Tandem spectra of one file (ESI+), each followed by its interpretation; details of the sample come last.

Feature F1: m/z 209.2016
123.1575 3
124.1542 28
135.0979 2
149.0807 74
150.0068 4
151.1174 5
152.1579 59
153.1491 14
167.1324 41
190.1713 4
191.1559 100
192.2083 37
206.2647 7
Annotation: Best ion formula, uncertain: C13H25N2+. A better scan would help confirm this. RT 32.5 min.

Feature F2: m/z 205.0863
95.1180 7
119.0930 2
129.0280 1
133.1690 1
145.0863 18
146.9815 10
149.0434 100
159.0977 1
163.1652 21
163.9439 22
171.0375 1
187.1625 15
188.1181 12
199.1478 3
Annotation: Best ion formula, uncertain: C12H13O3+. A better scan would help confirm this. Much of the strong signal is not assigned to this ion. RT 32.5 min.

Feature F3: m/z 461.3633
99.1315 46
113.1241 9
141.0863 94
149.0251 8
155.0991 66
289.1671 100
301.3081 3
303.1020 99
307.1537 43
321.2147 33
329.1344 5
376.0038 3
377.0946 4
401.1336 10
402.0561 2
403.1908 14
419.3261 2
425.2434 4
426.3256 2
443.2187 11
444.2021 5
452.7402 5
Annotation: Best ion formula, uncertain: C29H49O4+. A better scan would help confirm this. Much of the strong signal is not assigned to this ion. RT 32.6 min.

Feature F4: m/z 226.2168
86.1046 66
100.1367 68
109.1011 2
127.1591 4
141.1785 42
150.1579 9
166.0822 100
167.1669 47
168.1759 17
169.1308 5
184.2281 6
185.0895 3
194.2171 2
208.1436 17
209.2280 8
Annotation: Best ion formula, uncertain: C14H28NO+. A better scan would help confirm this. Much of the strong signal is not assigned to this ion. RT 32.6 min.

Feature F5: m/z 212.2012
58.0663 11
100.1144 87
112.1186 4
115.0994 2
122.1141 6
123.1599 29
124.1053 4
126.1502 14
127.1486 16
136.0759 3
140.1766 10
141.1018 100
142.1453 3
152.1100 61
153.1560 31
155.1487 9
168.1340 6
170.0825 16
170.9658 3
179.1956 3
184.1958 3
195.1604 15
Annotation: Best ion formula, uncertain: C13H26NO+. RT 32.7 min.

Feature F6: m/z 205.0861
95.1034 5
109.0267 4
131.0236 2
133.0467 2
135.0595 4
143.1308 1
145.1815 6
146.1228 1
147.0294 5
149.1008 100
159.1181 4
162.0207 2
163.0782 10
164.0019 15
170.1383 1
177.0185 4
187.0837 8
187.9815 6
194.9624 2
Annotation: Best ion formula, uncertain: C12H13O3+. A better scan would help confirm this. Much of the strong signal is not assigned to this ion. RT 32.9 min.

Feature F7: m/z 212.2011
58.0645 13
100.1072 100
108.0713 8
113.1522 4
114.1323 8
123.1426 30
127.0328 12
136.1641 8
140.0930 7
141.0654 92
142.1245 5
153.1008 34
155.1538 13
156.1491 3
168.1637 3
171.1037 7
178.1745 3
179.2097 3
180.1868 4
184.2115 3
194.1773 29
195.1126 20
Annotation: Best ion formula, uncertain: C13H26NO+. RT 33.1 min.

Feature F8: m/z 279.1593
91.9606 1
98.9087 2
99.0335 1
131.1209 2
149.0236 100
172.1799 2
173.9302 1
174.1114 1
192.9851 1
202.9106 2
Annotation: Likely formula C16H22O4 ([M+H]+, ion C16H23O4+). Class: Benzene and substituted derivatives. Estimated probability 0.89. RT 33.2 min.
Peaks:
149.0236: C8H5O3+
Ranked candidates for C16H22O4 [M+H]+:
Diisobutyl phthalate, CC(C)COC(=O)c1ccccc1C(=O)OCC(C)C 0.15
Octyl hydrogen phthalate, CCCCCCCCOC(=O)c1ccccc1C(=O)O 0.06
Dibutyl phthalate, CCCCOC(=O)c1ccccc1C(=O)OCCCC 0.06
none of these 0.73

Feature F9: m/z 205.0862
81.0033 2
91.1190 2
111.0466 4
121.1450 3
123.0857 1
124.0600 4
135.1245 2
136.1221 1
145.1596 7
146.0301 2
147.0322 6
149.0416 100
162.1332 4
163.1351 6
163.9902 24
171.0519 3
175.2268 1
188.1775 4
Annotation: Likely siloxane background ion. A better scan would help confirm this. Estimated probability 0.93. RT 33.3 min.

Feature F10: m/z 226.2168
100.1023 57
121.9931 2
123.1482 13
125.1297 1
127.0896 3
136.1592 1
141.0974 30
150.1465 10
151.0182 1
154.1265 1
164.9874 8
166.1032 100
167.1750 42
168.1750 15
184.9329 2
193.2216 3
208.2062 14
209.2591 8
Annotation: Best ion formula, uncertain: C14H28NO+. A better scan would help confirm this. Much of the strong signal is not assigned to this ion. RT 33.4 min.

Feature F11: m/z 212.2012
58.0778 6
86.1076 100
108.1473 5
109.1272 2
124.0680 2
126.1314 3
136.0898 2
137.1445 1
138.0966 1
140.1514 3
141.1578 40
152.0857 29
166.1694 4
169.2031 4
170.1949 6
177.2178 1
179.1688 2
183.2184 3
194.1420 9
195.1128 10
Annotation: Best ion formula, uncertain: C13H26NO+. RT 33.5 min.

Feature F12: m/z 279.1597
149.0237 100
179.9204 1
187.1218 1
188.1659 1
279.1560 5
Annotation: Likely formula C16H22O4 ([M+H]+, ion C16H23O4+). Estimated probability 0.84. RT 33.6 min.
Peaks:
149.0237: C8H5O3+
Ranked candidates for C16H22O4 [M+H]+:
Dibutyl phthalate, CCCCOC(=O)c1ccccc1C(=O)OCCCC 0.26
Diisobutyl phthalate, CC(C)COC(=O)c1ccccc1C(=O)OCC(C)C 0.06
Octyl hydrogen phthalate, CCCCCCCCOC(=O)c1ccccc1C(=O)O 0.06
none of these 0.62

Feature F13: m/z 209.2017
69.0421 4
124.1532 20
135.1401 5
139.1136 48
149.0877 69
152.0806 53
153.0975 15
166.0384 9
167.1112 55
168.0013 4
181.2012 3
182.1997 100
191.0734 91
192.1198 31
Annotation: Best ion formula, uncertain: C13H25N2+. A better scan would help confirm this. RT 33.6 min.

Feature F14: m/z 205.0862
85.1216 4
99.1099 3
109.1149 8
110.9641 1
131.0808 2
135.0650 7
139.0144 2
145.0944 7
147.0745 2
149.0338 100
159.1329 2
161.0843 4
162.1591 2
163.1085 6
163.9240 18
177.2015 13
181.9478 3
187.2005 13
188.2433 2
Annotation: Best ion formula, uncertain: C12H13O3+. A better scan would help confirm this. Much of the strong signal is not assigned to this ion. RT 33.8 min.

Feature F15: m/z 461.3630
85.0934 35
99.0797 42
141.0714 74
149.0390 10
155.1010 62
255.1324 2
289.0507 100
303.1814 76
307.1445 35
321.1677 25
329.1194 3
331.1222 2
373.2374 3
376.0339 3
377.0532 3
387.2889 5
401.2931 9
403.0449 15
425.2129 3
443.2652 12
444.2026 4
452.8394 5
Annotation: Best ion formula, uncertain: C29H49O4+. This ion alone may not settle the call. Much of the strong signal is not assigned to this ion. RT 33.9 min.

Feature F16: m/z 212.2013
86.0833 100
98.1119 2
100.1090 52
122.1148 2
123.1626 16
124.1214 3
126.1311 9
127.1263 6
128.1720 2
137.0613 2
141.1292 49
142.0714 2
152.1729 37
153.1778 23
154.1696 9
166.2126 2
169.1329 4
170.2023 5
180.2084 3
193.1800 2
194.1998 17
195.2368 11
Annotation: Best ion formula, uncertain: C13H26NO+. Much of the strong signal is not assigned to this ion. RT 34.0 min.

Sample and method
Acquired on: LTQ Velos ETD
Study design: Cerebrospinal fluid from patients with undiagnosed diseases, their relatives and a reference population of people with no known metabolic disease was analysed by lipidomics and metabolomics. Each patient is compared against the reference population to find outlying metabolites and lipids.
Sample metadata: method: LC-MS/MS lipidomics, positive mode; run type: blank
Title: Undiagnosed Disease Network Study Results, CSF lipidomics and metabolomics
